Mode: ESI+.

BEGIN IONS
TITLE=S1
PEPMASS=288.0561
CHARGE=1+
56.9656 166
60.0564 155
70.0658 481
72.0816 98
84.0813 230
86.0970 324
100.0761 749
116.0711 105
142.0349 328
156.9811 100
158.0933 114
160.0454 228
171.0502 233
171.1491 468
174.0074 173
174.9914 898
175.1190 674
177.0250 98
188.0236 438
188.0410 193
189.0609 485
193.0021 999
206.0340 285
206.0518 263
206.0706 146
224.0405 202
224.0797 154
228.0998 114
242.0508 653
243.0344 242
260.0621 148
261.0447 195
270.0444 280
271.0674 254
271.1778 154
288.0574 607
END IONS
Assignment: Precursor loses HCN to 261.0447, CH3NO to 243.0344, CH2O2 to 242.0508, CH2O2 + H2O to 224.0405. Small ions: 116.0711 C5H10NO2+, 86.0970 C5H12N+, 84.0813 C5H10N+. Often a marker: 86.0970 (leucine or isoleucine immonium), 84.0813 (lysine or pipecolate immonium); isomers are possible. Observed at 0.4 min.

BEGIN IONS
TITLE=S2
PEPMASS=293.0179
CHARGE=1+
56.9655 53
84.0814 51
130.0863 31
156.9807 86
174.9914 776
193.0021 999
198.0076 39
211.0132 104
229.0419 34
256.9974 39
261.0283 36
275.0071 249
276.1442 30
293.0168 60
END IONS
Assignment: Likely metal adduct ion. (p = 0.62). Observed at 0.4 min.

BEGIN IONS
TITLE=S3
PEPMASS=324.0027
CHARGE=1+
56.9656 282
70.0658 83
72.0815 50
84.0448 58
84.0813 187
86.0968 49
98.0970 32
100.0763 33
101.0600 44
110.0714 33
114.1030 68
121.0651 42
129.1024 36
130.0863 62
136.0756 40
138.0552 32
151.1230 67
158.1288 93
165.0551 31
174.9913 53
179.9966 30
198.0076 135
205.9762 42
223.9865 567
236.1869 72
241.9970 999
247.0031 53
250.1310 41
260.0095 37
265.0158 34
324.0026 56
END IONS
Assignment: Ranked ion formulas (unconfirmed): C9H12NO8P2+ 0.10. Small ions: 114.1030 C5H12N3+, 84.0813 C5H10N+, 84.0448 C4H6NO+, 70.0658 C4H8N+. Often a marker: 84.0813 (lysine or pipecolate immonium); isomers are possible. Observed at 0.5 min.

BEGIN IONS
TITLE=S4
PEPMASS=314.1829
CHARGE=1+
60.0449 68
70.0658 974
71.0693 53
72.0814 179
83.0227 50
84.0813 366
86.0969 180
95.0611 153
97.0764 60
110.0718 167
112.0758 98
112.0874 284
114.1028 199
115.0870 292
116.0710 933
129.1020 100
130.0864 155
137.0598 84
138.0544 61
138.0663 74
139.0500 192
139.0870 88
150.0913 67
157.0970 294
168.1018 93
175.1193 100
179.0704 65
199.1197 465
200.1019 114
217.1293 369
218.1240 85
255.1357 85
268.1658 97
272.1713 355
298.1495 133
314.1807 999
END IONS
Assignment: Small ions: 157.0970 C7H13N2O2+, 150.0913 C9H12NO+, 139.0870 C7H11N2O+, 139.0500 C6H7N2O2+, 138.0663 C6H8N3O+, 130.0864 C6H12NO2+, 129.1020 C6H13N2O+, 116.0710 C5H10NO2+, 115.0870 C5H11N2O+, 114.1028 C5H12N3+, 112.0874 C5H10N3+, 112.0758 C6H10NO+, 110.0718 C5H8N3+, 97.0764 C5H9N2+, 86.0969 C5H12N+, 84.0813 C5H10N+, 72.0814 C4H10N+, 60.0449 C2H6NO+. Often a marker: 110.0718 (histidine immonium), 86.0969 (leucine or isoleucine immonium), 84.0813 (lysine or pipecolate immonium); isomers are possible. Observed at 0.5 min.

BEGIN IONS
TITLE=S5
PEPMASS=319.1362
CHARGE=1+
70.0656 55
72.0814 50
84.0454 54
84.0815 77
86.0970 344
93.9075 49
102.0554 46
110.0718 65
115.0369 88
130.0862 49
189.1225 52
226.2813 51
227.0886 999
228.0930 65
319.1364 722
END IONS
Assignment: Small ions: 110.0718 C5H8N3+, 86.0970 C5H12N+, 84.0815 C5H10N+, 72.0814 C4H10N+, 70.0656 C4H8N+. Often a marker: 86.0970 (leucine or isoleucine immonium); isomers are possible. Observed at 0.6 min.

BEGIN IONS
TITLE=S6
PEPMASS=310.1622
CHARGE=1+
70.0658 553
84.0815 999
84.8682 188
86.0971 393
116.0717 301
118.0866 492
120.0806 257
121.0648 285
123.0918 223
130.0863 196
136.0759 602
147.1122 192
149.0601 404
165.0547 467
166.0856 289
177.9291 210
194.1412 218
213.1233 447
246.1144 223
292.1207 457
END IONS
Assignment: Small ions: 130.0863 C6H12NO2+, 123.0918 C7H11N2+, 120.0806 C8H10N+, 118.0866 C5H12NO2+, 86.0971 C5H12N+. Often a marker: 120.0806 (phenylalanine immonium), 86.0971 (leucine or isoleucine immonium); isomers are possible. Observed at 0.6 min.

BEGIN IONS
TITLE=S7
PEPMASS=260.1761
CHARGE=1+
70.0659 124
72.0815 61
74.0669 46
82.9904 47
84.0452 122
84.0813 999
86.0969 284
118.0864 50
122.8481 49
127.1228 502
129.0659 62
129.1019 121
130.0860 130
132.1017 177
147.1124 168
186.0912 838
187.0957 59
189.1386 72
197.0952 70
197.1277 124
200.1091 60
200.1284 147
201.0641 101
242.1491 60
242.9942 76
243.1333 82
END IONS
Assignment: Ranked ion formulas (unconfirmed): C15H22N3O+ 0.13. Small ions: 127.1228 C7H15N2+, 86.0969 C5H12N+, 84.0813 C5H10N+. Often a marker: 86.0969 (leucine or isoleucine immonium), 84.0813 (lysine or pipecolate immonium); isomers are possible. Observed at 0.7 min.

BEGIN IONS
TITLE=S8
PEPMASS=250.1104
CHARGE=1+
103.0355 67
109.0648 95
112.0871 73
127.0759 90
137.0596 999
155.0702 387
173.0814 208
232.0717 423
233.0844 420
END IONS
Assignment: Likely formula C10H16O4S ([M+NH4]+, ion C10H20NO4S+). (p = 0.90). Observed at 1.0 min.
Peaks: 233.0844 C10H17O4S+ loss of NH3; 173.0814 C8H13O4+ loss of C2H7NS; 155.0702 C8H11O3+ loss of C2H9NOS; 137.0596 C8H9O2+; 127.0759 C7H11O2+; 109.0648 C7H9O+

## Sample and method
Organism: Rattus norvegicus
Instrument: Q Exactive
Treatment: control diet
Method: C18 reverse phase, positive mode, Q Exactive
Extract: methanol-water methanol-water (1:1)
Latitude and longitude as deposited: 42.06 N, 87.67 W
Strain: Sprague Dawley
Material: feces
Time: time point 2
Dataset: ONR Primary - Stool and Plasma
MassIVE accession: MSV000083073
